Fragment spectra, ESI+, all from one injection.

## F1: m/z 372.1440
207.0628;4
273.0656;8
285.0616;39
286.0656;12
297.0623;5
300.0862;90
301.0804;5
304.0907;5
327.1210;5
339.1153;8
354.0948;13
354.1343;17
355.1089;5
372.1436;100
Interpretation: C20H22NO6+; most likely C20H21NO6 as [M+H]+. No structure assigned. Class: Quinolines and derivatives. Confidence 0.79. tR 3.0 min.
Ranked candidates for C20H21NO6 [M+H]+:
COc1c(O)c2c(c3c(=O)c4cccc(O)c4n(C)c13)OC(C)(C)C(O)C2: 0.10
something else: 0.90
Peak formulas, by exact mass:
285.0616 C15H11NO5+•
300.0862 C16H14NO5+ (loss of C4H8O)
327.1210 C19H19O5+ (loss of CH3NO)
354.1343 C20H20NO5+ (loss of H2O)
372.1436 precursor

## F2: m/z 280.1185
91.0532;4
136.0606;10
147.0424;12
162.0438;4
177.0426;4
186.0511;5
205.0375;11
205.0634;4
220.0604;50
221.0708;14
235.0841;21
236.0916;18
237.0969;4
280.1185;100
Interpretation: Ranked ion formulas (unconfirmed): C14H18NO5+ (score 0.57, explains 55%). If right, neutral C14H17NO5, [M+H]+. If C14H18NO5+: fragment formulas: 236.0916 C12H14NO4+, 220.0604 C11H10NO4+, 136.0606 C4H10NO4+, 91.0532 C7H7+. tR 1.4 min.

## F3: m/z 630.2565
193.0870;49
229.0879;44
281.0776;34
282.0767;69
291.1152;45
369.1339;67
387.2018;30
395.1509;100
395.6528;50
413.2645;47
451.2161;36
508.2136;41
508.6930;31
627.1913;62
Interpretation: Not annotated. tR 6.6 min.

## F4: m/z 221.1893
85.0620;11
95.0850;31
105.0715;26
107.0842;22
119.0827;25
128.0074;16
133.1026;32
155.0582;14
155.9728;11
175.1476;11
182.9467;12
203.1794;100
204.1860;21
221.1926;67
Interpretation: Precursor loses H2O to 203.1794, C2H6O to 175.1476. Low-mass fragments fit 95.0850 C7H11+. tR 10.9 min.

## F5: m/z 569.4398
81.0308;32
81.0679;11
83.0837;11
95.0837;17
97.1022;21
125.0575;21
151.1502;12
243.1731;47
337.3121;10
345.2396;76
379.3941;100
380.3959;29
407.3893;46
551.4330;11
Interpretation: Not annotated. tR 9.5 min.

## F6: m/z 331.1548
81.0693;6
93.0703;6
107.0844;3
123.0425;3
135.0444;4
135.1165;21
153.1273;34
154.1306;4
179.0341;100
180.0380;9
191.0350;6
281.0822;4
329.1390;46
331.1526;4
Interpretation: C19H23O5+; most likely C19H22O5 as [M+H]+. No structure assigned. Class: Coumarins and derivatives. Confidence 0.74. tR 5.5 min.
Ranked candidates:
C=C(C)C(O)CCC(C)=CCOc1cc(O)cc2oc(=O)ccc12 as [M+H]+: 0.15
CC(=CCOc1cc2oc(=O)ccc2cc1O)CC=CC(C)(C)O as [M+H]+: 0.06
CC(=CCOc1cc(O)cc2oc(=O)ccc12)CCC(O)C(C)(C)O as [M+H-H2O]+: 0.05
something else: 0.74
Peak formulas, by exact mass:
81.0693 C6H9+
93.0703 C7H9+
135.0444 C8H7O2+
135.1165 C10H15+
153.1273 C10H17O+
179.0341 C9H7O4+
331.1526 precursor

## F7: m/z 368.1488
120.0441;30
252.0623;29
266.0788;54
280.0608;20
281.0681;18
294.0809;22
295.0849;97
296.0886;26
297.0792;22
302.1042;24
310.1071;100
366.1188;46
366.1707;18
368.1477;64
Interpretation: C21H22NO5+; most likely C21H21NO5 as [M+H]+. No structure assigned. tR 5.4 min.

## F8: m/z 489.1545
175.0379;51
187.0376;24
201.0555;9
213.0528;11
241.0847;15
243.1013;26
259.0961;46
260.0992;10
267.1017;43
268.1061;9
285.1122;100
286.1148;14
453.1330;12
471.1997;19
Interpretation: Precursor loses 2 H2O to 453.1330. tR 4.8 min.

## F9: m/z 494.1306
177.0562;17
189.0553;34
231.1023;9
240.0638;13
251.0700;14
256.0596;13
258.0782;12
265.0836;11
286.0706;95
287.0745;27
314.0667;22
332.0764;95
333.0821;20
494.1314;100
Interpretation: Precursor loses C6H10O5 to 332.0764, C6H12O6 to 314.0667. tR 3.2 min.

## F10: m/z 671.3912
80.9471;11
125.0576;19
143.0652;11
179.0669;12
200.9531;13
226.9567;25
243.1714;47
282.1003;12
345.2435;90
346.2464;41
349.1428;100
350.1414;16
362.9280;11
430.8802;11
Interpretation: [M+H]+ of C38H50N6O5; a weak lead is COc1ccc(C23CCC(CN(C(=O)C4CCC(OC(=O)N5CC(O)C5)CC4)c4nccc(-c5cnn(C(C)C)c5)n4)(CC2)CC3)cc1C or something close to it. Confidence 0.52. tR 14.6 min.
Peak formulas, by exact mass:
282.1003 C16H14N2O3+•
345.2435 C25H31N+•
350.1414 C24H18N2O+•

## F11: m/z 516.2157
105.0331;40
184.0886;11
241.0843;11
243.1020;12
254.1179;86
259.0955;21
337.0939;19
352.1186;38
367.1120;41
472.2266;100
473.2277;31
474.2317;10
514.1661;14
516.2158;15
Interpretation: Precursor loses CO2 to 472.2266. Ranked ion formulas (unconfirmed): C26H34N3O6S+ (score 0.13, explains 86%). tR 3.1 min.

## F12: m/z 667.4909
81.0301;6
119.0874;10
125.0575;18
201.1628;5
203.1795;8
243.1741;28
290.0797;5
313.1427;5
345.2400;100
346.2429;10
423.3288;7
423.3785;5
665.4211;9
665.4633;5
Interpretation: Ion formula probably C40H68NaO6+. Confidence 0.59. tR 9.4 min.
Peak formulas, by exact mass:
81.0301 C3H6NaO+
125.0575 C5H10NaO2+
201.1628 C15H21+
203.1795 C15H23+
243.1741 C17H23O+
313.1427 C19H21O4+
345.2400 C20H34NaO3+
423.3785 C25H52NaO3+

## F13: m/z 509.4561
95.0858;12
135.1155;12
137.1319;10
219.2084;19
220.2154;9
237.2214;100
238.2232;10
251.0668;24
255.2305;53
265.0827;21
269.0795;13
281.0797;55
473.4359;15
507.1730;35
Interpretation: Possibly a dimer of the ion at 255.2305. Precursor loses 2 H2O to 473.4359. Low-mass fragments fit 137.1319 C10H17+, 95.0858 C7H11+. tR 9.1 min.

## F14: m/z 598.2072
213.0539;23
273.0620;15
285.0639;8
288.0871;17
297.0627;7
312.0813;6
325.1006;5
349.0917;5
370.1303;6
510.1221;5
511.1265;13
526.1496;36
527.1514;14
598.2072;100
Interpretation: Ion formula probably C34H32NO9+. Confidence 0.51. tR 4.8 min.
Peak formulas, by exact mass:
213.0539 C13H9O3+
273.0620 C14H11NO5+•
285.0639 C15H11NO5+•
288.0871 C15H14NO5+
297.0627 C16H11NO5+•
349.0917 C17H17O8+
511.1265 C29H21NO8+•
526.1496 C30H24NO8+ (loss of C4H8O)
598.2072 precursor

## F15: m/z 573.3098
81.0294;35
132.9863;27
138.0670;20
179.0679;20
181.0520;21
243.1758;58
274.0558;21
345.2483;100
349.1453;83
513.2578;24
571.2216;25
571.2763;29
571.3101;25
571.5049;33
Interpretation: Unassigned. tR 13.9 min.

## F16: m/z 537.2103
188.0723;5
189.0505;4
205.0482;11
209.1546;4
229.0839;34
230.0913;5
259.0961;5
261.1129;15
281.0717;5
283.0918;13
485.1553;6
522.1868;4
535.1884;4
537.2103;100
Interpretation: Ion formula probably C28H34NaO9+. A better scan would help confirm this. Confidence 0.79. tR 5.3 min.
Peak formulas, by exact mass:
229.0839 C12H14NaO3+
230.0913 C12H15NaO3+•
259.0961 C15H15O4+
261.1129 C15H17O4+
522.1868 C27H31NaO9+•
537.2103 precursor

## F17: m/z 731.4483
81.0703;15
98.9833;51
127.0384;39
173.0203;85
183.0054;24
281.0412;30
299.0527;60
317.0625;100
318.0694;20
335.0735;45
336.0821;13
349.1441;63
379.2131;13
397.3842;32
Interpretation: Low-mass fragments fit 81.0703 C6H9+. tR 10.0 min.

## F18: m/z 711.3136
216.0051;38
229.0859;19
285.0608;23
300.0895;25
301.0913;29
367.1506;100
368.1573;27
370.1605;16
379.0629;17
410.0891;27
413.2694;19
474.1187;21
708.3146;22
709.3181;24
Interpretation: Ion formula probably C40H48NaO10+. Confidence 0.57. tR 7.2 min.
Peak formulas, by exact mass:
229.0859 C14H13O3+
285.0608 C12H13O8+
301.0913 C13H17O8+
367.1506 C20H24NaO5+
368.1573 C20H25NaO5+•
379.0629 C15H16NaO10+
413.2694 C26H37O4+

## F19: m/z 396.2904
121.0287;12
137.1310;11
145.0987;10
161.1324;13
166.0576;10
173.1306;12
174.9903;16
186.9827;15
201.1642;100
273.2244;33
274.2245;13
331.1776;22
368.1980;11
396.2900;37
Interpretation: Low-mass fragments fit 161.1324 C12H17+. tR 10.0 min.

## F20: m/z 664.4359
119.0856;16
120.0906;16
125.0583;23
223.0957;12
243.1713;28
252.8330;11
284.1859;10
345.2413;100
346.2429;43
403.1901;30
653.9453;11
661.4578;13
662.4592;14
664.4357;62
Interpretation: Low-mass fragments fit 119.0856 C9H11+. tR 10.9 min.

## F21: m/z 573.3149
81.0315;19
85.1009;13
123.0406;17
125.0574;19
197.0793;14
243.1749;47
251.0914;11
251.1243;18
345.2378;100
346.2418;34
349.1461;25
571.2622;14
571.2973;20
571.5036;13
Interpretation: Low-mass fragments fit 85.1009 C6H13+. tR 13.0 min.

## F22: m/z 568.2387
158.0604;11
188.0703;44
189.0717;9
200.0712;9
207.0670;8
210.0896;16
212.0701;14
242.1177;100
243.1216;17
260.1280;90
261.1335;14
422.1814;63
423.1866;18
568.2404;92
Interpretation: C27H38NO12+; most likely C27H37NO12 as [M+H]+. No structure assigned. Confidence 0.75. tR 2.2 min.
Peak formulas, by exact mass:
158.0604 C10H8NO+
188.0703 C11H10NO2+
200.0712 C12H10NO2+
212.0701 C13H10NO2+
242.1177 C15H16NO2+
260.1280 C15H18NO3+
422.1814 C21H28NO8+
568.2404 precursor

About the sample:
Organism or sample type: Citrus sinensis
Mass spectrometer: maXis 4G
Study design: Leaf tissue of sweet orange trees from orchards was profiled by untargeted metabolomics. Trees include huanglongbing (greening) affected trees and survivor trees with modest decline.
Preparation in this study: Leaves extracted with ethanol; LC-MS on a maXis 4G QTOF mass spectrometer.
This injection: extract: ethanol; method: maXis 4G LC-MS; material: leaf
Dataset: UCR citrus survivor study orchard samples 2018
